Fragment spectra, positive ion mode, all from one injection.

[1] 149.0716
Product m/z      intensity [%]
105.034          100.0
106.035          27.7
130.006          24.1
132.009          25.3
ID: Tentative composition C8H9N2O+. Confidence 0.51. tR 0.8 min.
Structure candidates for C8H8N2O [M+H]+, most likely first: 2-hydrazinylidene-1-phenylethanone, NN=CC(=O)c1ccccc1 15%; other 85%

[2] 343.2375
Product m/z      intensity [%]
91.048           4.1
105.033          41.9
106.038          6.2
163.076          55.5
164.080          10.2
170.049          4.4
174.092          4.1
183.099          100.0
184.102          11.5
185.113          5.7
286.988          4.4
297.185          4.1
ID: Tentative composition C21H31N2O2+. This ion alone may not settle the call. Some main peaks are unassigned, so the spectrum may be mixed. tR 1.4 min.

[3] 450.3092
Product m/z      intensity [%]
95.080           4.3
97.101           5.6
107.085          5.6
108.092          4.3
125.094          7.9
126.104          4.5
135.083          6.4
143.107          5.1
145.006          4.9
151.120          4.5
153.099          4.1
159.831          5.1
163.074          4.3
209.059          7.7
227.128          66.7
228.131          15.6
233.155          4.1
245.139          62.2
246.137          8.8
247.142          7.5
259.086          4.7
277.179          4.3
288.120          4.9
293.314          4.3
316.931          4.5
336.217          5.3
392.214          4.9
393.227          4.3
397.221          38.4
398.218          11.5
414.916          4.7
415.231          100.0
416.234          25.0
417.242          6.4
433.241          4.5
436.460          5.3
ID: Tentative composition C22H44NO8+. Some main peaks are unassigned, so the spectrum may be mixed. tR 4.3 min.

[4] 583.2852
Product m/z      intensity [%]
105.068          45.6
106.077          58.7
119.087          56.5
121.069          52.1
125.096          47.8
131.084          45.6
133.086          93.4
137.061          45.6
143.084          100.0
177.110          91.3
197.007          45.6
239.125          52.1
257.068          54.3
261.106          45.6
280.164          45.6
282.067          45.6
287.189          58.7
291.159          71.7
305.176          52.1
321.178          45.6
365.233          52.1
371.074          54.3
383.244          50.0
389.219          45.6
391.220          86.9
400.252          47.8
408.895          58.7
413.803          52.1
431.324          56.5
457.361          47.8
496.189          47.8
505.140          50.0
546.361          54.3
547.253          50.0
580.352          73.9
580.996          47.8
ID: Tentative composition C38H40NaO4+. This ion alone may not settle the call. tR 4.5 min.

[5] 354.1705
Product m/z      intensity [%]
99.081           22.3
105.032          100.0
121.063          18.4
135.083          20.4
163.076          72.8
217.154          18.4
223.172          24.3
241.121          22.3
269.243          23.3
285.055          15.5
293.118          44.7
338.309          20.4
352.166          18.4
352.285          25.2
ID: Tentative composition C21H24NO4+. Confidence 0.80. tR 6.1 min.

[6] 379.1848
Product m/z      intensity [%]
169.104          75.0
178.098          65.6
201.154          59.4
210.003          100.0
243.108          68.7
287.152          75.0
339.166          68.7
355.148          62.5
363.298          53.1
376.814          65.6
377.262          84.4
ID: Tentative composition C22H28NaO4+. This ion alone may not settle the call. tR 6.4 min.

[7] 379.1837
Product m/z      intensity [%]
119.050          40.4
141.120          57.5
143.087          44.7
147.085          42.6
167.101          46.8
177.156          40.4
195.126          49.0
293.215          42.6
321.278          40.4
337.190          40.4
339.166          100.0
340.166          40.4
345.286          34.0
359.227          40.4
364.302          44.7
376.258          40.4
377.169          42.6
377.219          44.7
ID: Tentative composition C22H28NaO4+. This ion alone may not settle the call. tR 6.4 min.

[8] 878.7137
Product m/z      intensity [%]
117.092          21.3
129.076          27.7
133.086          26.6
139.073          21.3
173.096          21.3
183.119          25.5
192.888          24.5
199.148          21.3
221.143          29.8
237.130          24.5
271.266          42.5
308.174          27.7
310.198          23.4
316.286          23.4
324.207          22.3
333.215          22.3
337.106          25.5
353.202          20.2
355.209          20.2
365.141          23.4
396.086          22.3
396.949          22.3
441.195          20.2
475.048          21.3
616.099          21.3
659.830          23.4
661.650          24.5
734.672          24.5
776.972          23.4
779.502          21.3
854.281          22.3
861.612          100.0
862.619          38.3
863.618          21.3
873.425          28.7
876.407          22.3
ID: Tentative composition C56H96NO6+. This scan alone may not settle the call. tR 6.5 min.

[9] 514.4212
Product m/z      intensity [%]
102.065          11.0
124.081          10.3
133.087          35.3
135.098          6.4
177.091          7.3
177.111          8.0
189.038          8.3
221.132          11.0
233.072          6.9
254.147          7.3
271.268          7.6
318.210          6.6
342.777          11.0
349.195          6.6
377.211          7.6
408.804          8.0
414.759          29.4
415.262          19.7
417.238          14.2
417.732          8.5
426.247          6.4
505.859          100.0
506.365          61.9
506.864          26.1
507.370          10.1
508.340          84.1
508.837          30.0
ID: Tentative composition C26H58NO8+. The selected precursor is its M+2 isotope peak. tR 6.6 min.

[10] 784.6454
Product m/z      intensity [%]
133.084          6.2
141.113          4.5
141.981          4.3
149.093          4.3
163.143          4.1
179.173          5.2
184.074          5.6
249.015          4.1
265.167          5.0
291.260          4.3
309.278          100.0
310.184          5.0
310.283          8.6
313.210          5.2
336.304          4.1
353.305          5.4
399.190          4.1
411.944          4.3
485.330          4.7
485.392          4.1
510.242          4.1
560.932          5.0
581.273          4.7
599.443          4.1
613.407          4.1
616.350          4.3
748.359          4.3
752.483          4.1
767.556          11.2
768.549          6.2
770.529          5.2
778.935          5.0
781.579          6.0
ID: Tentative composition C49H86NO6+. tR 7.7 min.

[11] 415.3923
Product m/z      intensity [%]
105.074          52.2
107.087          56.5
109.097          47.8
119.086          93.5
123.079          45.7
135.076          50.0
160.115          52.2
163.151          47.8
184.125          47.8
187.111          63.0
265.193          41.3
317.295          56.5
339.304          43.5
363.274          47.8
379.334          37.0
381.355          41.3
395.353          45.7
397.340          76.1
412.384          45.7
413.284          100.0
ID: Tentative composition C29H51O+. This ion alone may not settle the call. tR 8.4 min.

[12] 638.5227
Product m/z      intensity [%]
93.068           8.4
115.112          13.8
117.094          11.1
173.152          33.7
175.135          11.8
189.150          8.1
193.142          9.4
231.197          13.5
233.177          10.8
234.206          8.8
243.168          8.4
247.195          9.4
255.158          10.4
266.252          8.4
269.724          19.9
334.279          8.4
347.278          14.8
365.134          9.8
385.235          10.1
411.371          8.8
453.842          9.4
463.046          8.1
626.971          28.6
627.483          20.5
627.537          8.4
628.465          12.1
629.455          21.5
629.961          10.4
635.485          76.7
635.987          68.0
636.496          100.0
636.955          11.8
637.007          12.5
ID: Tentative composition C34H72NO9+. tR 9.1 min.

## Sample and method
Organism: Homo sapiens
Mass spectrometer: maXis
Study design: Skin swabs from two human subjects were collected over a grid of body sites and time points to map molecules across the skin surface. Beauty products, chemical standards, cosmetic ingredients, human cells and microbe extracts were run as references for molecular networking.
Material: skin swab
Study: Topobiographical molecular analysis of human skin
